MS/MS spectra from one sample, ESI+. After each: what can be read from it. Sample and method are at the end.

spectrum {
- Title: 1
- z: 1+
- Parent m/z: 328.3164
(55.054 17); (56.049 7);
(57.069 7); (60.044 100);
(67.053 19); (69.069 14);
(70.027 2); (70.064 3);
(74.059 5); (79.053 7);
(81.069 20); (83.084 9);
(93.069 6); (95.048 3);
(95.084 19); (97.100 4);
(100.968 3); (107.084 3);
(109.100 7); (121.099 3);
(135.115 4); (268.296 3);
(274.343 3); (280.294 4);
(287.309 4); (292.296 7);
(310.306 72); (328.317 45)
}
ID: Precursor loses H2O to 310.306. Low-mass fragments fit 67.053 C5H7+, 60.044 C2H6NO+, 57.069 C4H9+, 56.049 C3H6N+, 55.054 C4H7+. Eluted at 6.8 min.

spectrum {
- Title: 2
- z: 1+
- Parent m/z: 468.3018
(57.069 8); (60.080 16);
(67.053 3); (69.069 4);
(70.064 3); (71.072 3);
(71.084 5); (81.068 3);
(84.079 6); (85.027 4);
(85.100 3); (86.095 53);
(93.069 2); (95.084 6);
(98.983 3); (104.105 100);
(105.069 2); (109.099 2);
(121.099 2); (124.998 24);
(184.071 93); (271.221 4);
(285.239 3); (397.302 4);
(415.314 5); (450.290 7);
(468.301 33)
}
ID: Low-mass fragments fit 60.080 C3H10N+, 57.069 C4H9+. Eluted at 6.8 min.

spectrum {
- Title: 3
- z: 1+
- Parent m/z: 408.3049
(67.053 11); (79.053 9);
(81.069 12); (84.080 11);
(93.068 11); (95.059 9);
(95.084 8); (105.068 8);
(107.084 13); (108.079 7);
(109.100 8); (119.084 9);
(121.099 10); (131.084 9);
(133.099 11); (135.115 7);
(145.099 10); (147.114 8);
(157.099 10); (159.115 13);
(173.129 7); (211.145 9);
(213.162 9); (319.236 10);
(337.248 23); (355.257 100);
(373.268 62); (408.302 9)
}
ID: Precursor loses H2O + NH3 to 373.268. Low-mass fragments fit 67.053 C5H7+. Eluted at 6.8 min.

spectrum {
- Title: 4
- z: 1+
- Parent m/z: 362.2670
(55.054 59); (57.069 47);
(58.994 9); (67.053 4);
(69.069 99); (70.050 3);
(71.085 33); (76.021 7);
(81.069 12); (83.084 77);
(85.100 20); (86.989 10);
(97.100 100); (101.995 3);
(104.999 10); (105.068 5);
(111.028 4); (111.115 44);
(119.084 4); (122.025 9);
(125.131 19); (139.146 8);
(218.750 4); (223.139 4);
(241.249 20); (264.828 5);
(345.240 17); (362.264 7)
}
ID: Precursor loses NH3 to 345.240. Low-mass fragments fit 71.085 C5H11+, 69.069 C5H9+, 57.069 C4H9+, 55.054 C4H7+. Eluted at 6.8 min.

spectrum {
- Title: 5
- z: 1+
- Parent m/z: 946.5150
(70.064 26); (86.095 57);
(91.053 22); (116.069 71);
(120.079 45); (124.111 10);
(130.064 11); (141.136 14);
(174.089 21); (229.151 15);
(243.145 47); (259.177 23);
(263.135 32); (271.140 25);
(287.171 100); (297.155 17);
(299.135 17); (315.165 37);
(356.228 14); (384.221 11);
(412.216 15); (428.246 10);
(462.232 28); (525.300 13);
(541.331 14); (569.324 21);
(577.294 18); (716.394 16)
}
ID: Low-mass fragments fit 70.064 C4H8N+. Often a marker: 70.064 (proline immonium); isomers are possible. Eluted at 6.8 min.

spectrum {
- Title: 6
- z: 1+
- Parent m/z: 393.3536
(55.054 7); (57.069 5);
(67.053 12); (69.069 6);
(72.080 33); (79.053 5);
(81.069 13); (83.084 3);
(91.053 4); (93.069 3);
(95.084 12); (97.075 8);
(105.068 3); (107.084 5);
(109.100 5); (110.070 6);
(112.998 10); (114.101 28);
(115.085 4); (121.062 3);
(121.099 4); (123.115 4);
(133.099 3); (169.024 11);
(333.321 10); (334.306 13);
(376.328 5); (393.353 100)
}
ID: Precursor loses NH3 to 376.328. Low-mass fragments fit 72.080 C4H10N+, 69.069 C5H9+, 67.053 C5H7+, 57.069 C4H9+, 55.054 C4H7+. Eluted at 6.7 min.

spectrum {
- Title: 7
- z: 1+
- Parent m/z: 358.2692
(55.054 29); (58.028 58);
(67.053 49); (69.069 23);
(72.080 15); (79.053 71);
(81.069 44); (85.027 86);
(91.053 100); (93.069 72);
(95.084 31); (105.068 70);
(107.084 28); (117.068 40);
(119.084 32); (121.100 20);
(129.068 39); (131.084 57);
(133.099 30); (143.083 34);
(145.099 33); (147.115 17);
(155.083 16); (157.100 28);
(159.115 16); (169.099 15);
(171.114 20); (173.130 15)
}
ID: Low-mass fragments fit 69.069 C5H9+, 58.028 C2H4NO+, 55.054 C4H7+. Eluted at 6.9 min.

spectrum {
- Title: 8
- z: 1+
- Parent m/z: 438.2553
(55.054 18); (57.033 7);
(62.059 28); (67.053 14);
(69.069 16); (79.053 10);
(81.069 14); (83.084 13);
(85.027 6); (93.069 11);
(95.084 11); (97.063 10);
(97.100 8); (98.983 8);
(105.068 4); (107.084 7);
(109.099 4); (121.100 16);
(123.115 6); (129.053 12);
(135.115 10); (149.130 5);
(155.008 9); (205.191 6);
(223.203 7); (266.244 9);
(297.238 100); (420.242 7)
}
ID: Low-mass fragments fit 69.069 C5H9+, 67.053 C5H7+, 62.059 C2H8NO+, 57.033 C3H5O+, 55.054 C4H7+. Eluted at 6.9 min.

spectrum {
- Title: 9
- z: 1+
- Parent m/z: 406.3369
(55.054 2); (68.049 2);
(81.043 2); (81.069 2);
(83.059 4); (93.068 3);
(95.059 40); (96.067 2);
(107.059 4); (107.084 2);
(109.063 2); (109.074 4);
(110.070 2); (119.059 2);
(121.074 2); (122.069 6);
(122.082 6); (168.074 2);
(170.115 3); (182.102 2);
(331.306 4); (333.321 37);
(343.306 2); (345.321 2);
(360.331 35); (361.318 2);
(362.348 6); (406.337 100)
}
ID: Precursor loses CO2 to 362.348, CH2O2 to 360.331. Low-mass fragments fit 122.082 C4H12NO3+, 68.049 C4H6N+. Eluted at 6.8 min.

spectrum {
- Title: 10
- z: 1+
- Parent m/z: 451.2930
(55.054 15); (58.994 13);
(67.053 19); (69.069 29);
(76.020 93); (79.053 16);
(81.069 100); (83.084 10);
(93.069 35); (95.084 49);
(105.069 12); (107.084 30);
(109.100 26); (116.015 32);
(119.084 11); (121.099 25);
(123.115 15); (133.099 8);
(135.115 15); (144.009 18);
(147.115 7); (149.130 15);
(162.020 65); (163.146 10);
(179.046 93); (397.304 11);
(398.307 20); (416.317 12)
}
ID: Low-mass fragments fit 69.069 C5H9+, 67.053 C5H7+, 55.054 C4H7+. Eluted at 6.7 min.

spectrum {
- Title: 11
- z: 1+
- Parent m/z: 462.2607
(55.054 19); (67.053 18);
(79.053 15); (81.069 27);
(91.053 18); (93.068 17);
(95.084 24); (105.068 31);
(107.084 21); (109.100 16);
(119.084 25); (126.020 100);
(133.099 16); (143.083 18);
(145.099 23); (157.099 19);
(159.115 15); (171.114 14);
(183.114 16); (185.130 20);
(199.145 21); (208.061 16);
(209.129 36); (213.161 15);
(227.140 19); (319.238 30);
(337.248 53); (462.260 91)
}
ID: Low-mass fragments fit 55.054 C4H7+. Eluted at 6.7 min.

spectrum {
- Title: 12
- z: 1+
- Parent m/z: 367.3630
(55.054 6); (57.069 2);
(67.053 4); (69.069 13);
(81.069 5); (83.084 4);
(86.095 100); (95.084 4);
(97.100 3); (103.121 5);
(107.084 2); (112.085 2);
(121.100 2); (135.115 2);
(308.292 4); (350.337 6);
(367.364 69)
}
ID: Low-mass fragments fit 69.069 C5H9+, 55.054 C4H7+. Eluted at 6.9 min.

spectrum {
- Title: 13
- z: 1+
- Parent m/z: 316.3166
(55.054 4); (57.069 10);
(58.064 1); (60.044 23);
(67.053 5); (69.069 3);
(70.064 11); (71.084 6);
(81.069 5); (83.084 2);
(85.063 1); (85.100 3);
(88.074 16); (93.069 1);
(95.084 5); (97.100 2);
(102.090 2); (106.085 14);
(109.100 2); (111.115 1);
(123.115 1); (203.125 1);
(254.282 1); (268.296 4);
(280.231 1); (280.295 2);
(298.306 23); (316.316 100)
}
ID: Precursor loses H2O to 298.306. Low-mass fragments fit 71.084 C5H11+, 70.064 C4H8N+, 69.069 C5H9+, 67.053 C5H7+, 60.044 C2H6NO+, 57.069 C4H9+, 55.054 C4H7+. Often a marker: 70.064 (proline immonium); isomers are possible. Eluted at 6.9 min.

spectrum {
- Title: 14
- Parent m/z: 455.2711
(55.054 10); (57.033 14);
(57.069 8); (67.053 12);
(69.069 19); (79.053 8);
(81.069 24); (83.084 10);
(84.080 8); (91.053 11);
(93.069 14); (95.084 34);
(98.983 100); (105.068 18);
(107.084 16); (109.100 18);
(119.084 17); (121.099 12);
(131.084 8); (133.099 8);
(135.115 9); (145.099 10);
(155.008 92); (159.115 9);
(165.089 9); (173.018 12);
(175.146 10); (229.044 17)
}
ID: Tentative composition C21H42O8P+. What was isolated is the M+2 isotope of that ion. Eluted at 6.7 min.

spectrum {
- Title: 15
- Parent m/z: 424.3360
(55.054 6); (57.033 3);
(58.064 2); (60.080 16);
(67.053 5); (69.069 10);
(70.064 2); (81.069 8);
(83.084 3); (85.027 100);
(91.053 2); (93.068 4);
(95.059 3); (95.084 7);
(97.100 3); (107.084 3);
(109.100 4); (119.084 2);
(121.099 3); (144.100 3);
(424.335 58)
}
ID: Low-mass fragments fit 69.069 C5H9+, 67.053 C5H7+, 60.080 C3H10N+, 55.054 C4H7+. Eluted at 6.8 min.

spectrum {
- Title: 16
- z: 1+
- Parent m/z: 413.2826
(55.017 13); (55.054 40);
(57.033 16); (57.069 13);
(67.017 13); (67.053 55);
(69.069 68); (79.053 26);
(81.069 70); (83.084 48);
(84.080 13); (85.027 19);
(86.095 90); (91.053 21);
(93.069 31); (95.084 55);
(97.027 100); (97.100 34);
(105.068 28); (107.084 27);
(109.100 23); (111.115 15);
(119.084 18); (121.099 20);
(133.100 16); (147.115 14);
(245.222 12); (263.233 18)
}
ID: Low-mass fragments fit 69.069 C5H9+, 67.053 C5H7+, 57.069 C4H9+, 57.033 C3H5O+, 55.054 C4H7+, 55.017 C3H3O+. Eluted at 6.8 min.

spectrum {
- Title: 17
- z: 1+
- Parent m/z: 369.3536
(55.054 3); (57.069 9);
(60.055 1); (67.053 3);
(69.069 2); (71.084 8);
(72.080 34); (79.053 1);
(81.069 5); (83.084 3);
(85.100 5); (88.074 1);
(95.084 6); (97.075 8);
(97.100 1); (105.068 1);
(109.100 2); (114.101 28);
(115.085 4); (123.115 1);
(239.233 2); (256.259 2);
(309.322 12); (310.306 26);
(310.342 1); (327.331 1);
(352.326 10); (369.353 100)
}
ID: Precursor loses NH3 to 352.326. Low-mass fragments fit 72.080 C4H10N+, 71.084 C5H11+, 69.069 C5H9+, 67.053 C5H7+, 57.069 C4H9+, 55.054 C4H7+. Eluted at 6.8 min.

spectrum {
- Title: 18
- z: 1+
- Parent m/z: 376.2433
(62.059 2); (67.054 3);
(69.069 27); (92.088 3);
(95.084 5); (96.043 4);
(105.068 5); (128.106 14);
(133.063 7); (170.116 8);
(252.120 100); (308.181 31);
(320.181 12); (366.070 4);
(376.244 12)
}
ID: Precursor loses C4H8 to 320.181, C5H8 to 308.181. Low-mass fragments fit 69.069 C5H9+. Candidate ion formulas, none certain: C17H34N3O6+ 0.08. Eluted at 6.7 min.

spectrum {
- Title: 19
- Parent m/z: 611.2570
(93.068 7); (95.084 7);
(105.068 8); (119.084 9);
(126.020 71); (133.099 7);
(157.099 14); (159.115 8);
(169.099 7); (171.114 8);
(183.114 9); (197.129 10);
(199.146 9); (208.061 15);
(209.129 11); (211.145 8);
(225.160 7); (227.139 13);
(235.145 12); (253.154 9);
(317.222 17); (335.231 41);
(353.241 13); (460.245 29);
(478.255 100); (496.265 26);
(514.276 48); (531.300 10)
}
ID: Unknown. Eluted at 6.7 min.

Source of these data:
Species: Mus musculus
Mass spectrometer: Q Exactive
Material: feces
Strain: C57BL/6J
Method: Q Exactive
Dataset: Hyperglycemic Gut Antibiotic Resilience
Keywords: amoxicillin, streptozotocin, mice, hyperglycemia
